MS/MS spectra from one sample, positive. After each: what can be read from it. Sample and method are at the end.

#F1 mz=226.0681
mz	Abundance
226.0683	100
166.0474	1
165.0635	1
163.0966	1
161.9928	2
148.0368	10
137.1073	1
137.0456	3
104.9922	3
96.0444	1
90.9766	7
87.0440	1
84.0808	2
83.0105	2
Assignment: Tentative composition C8H13NNaO5+. It comes off at 16 s.
Fragment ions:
- 83.0105 = C2H4NaO2+
- 84.0808 = C5H10N+
- 87.0440 = C4H7O2+
- 96.0444 = C5H6NO+
- 148.0368 = C6H7NNaO2+ loss of C2H6O3
- 166.0474 = C6H9NNaO3+ loss of C2H4O2
- 226.0683 = C8H13NNaO5+ precursor

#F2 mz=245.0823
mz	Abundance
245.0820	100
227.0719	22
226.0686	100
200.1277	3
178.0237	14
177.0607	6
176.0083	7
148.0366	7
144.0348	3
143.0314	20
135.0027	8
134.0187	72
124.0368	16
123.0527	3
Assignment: Ion C8H15NNaO6+, likely [M+Na]+ of C8H15NO6; structure open. Class: Organooxygen compounds. The selected precursor is its M+1 isotope peak. It comes off at 16 s.

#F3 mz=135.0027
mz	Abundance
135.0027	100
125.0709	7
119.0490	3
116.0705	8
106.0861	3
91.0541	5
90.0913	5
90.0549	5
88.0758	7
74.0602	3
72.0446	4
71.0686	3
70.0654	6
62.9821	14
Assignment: Not annotated. It comes off at 17 s.

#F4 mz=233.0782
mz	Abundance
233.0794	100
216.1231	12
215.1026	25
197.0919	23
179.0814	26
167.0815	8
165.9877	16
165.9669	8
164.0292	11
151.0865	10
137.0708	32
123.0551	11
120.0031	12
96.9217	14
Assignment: No annotation. It comes off at 17 s.

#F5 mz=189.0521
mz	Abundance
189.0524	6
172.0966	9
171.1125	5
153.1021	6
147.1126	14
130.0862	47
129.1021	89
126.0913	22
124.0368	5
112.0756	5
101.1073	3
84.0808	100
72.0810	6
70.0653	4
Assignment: Low-mass fragments fit 84.0808 C5H10N+, 72.0810 C4H10N+. It comes off at 17 s.

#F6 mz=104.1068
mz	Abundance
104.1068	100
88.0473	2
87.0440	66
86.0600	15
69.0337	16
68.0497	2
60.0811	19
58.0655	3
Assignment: Ion formula C5H14NO+; adduct and structure open. It comes off at 17 s.

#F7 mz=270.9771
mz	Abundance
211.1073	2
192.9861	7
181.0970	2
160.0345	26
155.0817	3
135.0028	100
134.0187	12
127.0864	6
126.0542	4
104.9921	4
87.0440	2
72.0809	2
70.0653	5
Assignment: Low-mass fragments fit 70.0653 C4H8N+. Candidate ion formulas, none certain: C10H8ClN2OS2+, score 0.16. It comes off at 18 s.

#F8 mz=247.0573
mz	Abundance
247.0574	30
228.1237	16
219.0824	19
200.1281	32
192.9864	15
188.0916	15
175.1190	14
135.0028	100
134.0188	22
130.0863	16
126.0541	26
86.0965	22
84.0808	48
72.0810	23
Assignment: Low-mass fragments fit 86.0965 C5H12N+, 84.0808 C5H10N+, 72.0810 C4H10N+. It comes off at 18 s.

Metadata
Organism or sample type: Homo sapiens
Mass spectrometer: Q Exactive
Study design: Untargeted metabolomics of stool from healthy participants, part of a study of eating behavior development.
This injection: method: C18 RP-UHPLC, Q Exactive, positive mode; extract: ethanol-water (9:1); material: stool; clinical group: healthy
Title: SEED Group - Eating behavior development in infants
Tags: Metabolomics
Repository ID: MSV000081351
